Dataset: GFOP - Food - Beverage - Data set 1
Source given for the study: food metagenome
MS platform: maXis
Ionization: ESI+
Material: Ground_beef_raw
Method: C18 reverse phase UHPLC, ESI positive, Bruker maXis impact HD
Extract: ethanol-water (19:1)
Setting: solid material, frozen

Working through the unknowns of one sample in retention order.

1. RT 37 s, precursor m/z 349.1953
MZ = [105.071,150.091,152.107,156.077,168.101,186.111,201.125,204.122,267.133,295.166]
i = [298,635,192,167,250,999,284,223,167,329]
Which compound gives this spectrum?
Likely formula C15H28N2O7 ([M+H]+, ion C15H29N2O7+). Confidence 0.81.
Assigned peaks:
295.166 = C15H23N2O4+ (3 H2O lost)
267.133 = C13H19N2O4+ (C2H10O3 lost)
204.122 = C9H18NO4+
186.111 = C9H16NO3+
168.101 = C9H14NO2+
152.107 = C9H14NO+
150.091 = C9H12NO+
105.071 = C8H9+

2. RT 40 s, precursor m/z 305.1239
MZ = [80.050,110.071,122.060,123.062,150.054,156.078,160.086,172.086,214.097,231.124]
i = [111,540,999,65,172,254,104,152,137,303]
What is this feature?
Likely formula C14H16N4O4 ([M+H]+, ion C14H17N4O4+). Confidence 0.83.
Ranked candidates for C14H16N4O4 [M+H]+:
O=Cc1cccn1CCC(=O)NC(Cc1cnc[nH]1)C(=O)O (in silico): 0.14
CC(=O)c1cccn1CC(=O)NC(Cc1cnc[nH]1)C(=O)O (in silico): 0.03
other: 0.83
Assigned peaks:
231.124 = C12H15N4O+ (C2H2O3 lost)
214.097 = C12H12N3O+ (C2H5NO3 lost)
172.086 = C10H10N3+
160.086 = C9H10N3+
150.054 = C8H8NO2+
122.060 = C7H8NO+
110.071 = C5H8N3+
80.050 = C5H6N+

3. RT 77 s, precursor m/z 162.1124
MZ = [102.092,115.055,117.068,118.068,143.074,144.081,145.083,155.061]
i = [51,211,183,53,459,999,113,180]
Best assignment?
Ion formula probably C7H16NO3+. This ion alone may not settle the call. Some main peaks are unassigned, so the spectrum may be mixed.

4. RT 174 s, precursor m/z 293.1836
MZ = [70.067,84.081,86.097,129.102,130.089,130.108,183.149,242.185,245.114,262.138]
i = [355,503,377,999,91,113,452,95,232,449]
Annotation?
Ion formula probably C16H25N2O3+. This spectrum alone may not be enough to confirm it. Confidence 0.59.
Assigned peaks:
183.149 = C10H19N2O+
129.102 = C6H13N2O+
86.097 = C5H12N+
84.081 = C5H10N+
70.067 = C4H8N+

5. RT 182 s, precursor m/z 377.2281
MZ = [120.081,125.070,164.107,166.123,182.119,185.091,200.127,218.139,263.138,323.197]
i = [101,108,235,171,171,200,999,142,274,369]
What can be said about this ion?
Likely formula C17H32N2O7 ([M+H]+, ion C17H33N2O7+). Confidence 0.77.
Assigned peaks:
323.197 = C17H27N2O4+ (3 H2O lost)
263.138 = C14H19N2O3+
218.139 = C10H20NO4+
200.127 = C10H18NO3+
185.091 = C8H13N2O3+
166.123 = C10H16NO+
164.107 = C10H14NO+
125.070 = C6H9N2O+
120.081 = C8H10N+

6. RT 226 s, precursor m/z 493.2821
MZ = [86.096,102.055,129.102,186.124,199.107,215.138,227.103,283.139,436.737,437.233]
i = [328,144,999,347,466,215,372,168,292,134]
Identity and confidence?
Ion formula probably C28H37N4O4+. This spectrum alone may not be enough to confirm it. Confidence 0.52.
Ranked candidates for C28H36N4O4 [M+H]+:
O=C1C2c3cc(ccc3OC2c2ccc(O)cc2)C2CC(O)=NCCCN1CCCCNCCCN2: 0.22
O=C1CC2NCCCNCCCCN(CCCN1)C(=O)C=Cc1ccc(O)c(c1)Oc1ccc2cc1: 0.04
other: 0.74
Assigned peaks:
283.139 = C12H19N4O4+
227.103 = C10H15N2O4+
215.138 = C10H19N2O3+
199.107 = C9H15N2O3+
186.124 = C8H16N3O2+
129.102 = C6H13N2O+
102.055 = C4H8NO2+
86.096 = C5H12N+

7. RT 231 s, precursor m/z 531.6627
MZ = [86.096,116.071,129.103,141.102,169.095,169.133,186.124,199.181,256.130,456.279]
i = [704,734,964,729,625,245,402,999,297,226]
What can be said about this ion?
Small ions: 116.071 C5H10NO2+, 86.096 C5H12N+. Commonly read as 86.096 (leucine or isoleucine immonium), though other structures fit.

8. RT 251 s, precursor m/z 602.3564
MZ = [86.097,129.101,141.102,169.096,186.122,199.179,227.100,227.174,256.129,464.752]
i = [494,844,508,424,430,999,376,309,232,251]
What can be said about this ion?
Small ions: 86.097 C5H12N+. Commonly read as 86.097 (leucine or isoleucine immonium), though other structures fit.

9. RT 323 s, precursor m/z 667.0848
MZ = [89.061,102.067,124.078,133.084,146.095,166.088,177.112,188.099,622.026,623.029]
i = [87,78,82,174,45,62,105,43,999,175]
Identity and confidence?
Mass differences fit C2H7N to 622.026. Small ions: 89.061 C4H9O2+.

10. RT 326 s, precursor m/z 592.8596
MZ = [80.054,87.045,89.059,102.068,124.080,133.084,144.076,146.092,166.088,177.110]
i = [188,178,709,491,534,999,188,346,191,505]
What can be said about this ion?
Small ions: 89.059 C4H9O2+, 87.045 C4H7O2+. Commonly read as 89.059 (polyethylene glycol unit), though other structures fit.

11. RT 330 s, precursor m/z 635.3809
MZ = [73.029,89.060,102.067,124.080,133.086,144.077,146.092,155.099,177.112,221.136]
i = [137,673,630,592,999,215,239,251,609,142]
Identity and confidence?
Small ions: 89.060 C4H9O2+, 73.029 C3H5O2+. Commonly read as 89.060 (polyethylene glycol unit), though other structures fit.

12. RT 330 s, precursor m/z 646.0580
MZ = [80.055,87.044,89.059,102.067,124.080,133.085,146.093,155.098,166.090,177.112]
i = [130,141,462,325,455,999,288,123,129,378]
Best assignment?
Small ions: 89.059 C4H9O2+, 87.044 C4H7O2+. Commonly read as 89.059 (polyethylene glycol unit), though other structures fit.

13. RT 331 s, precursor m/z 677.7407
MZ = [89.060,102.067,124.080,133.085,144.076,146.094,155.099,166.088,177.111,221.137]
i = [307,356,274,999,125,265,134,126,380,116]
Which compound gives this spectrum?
Small ions: 89.060 C4H9O2+. Commonly read as 89.060 (polyethylene glycol unit), though other structures fit.

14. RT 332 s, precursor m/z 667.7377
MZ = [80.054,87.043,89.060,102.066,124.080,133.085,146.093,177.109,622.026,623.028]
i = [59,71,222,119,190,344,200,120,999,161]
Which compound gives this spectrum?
Small ions: 89.060 C4H9O2+, 87.043 C4H7O2+. Commonly read as 89.060 (polyethylene glycol unit), though other structures fit.

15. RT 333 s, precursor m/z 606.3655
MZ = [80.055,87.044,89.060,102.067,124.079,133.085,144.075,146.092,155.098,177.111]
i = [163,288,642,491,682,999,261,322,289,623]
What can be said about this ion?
Ion formula probably C26H56NO14+. This spectrum alone may not be enough to confirm it. Confidence 0.62.
Assigned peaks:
177.111 = C8H17O4+
133.085 = C6H13O3+
89.060 = C4H9O2+
87.044 = C4H7O2+

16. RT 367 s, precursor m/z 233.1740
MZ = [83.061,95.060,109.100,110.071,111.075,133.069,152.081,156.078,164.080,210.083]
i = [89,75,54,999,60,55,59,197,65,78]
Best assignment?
Small ions: 83.061 C4H7N2+. Tentative formulas, best first: C12H25O4+ (score 0.26, explains 42%).

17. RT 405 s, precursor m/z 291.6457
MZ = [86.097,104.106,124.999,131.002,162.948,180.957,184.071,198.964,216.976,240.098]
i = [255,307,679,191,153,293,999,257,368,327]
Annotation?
Small ions: 86.097 C5H12N+.

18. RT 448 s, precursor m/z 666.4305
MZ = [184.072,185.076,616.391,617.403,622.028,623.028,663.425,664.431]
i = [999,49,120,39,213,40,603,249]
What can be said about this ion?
Tentatively the lipid PC 25:1;O2 (C33H64NO10P, [M+H]+). Confidence 0.76.
Assigned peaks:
616.391 = C32H59NO8P+ (CH6O2 lost)

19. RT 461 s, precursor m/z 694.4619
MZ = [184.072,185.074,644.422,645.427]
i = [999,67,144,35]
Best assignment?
Likely the lipid PC 27:1;O2 (C35H68NO10P, [M+H]+). Confidence 0.82.
Assigned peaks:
644.422 = C34H63NO8P+ (CH6O2 lost)

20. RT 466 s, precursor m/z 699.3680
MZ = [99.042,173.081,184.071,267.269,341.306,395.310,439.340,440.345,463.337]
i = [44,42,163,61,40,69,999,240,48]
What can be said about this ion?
Tentatively the lipid PI 23:1;O (C32H59O14P, [M+H]+). A better scan would help confirm this. Confidence 0.72.
Assigned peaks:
463.337 = C28H47O5+
439.340 = C26H47O5+
267.269 = C18H35O+
173.081 = C8H13O4+

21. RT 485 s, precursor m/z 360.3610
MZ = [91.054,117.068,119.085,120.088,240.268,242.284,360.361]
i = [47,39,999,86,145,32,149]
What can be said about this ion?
Ion formula C25H46N+; adduct and structure open. A better scan would help confirm this. Confidence 0.96.
Assigned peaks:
360.361 = precursor
240.268 = C16H34N+
119.085 = C9H11+
91.054 = C7H7+

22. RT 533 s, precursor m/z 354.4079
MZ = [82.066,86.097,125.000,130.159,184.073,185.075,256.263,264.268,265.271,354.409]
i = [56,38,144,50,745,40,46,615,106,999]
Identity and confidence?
Small ions: 130.159 C8H20N+, 86.097 C5H12N+, 82.066 C5H8N+.

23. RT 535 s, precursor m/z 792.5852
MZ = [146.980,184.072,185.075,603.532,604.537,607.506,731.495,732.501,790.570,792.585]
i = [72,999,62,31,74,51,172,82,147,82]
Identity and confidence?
Likely the lipid PC O-38:6 (C46H82NO7P, [M+H]+). Confidence 0.87.
Assigned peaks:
792.585 = precursor
604.537 = C35H75NO4P+

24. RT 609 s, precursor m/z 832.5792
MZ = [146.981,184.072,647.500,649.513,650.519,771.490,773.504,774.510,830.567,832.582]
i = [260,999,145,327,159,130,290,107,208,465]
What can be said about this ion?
Ion formula probably C46H84NNaO8P+. Confidence 0.61.
Assigned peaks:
832.582 = precursor
773.504 = C43H75NaO8P+ (C3H9N lost)
146.981 = C2H5NaO4P+

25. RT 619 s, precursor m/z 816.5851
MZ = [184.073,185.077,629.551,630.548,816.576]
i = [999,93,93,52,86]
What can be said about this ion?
Ion formula probably C46H84NNaO7P+. Confidence 0.85.

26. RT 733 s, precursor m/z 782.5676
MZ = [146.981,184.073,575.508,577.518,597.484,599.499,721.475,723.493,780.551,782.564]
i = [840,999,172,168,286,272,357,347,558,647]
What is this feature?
Ion formula probably C42H82NNaO8P+. Confidence 0.86.
Assigned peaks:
782.564 = precursor
723.493 = C39H73NaO8P+ (C3H9N lost)
575.508 = C37H67O4+
146.981 = C2H5NaO4P+

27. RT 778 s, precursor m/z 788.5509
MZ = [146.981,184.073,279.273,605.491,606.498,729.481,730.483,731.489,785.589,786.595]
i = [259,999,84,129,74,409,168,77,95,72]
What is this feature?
Ion formula probably C44H80NNaO7P+. Class: Glycerophospholipids. Confidence 0.58.
Assigned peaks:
729.481 = C41H71NaO7P+ (C3H9N lost)
146.981 = C2H5NaO4P+

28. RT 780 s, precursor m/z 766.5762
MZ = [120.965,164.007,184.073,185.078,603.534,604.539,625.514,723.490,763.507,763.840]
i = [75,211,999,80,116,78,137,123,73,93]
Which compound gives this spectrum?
Ion formula probably C44H81NO7P+. Confidence 0.85.
Assigned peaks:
603.534 = C39H71O4+
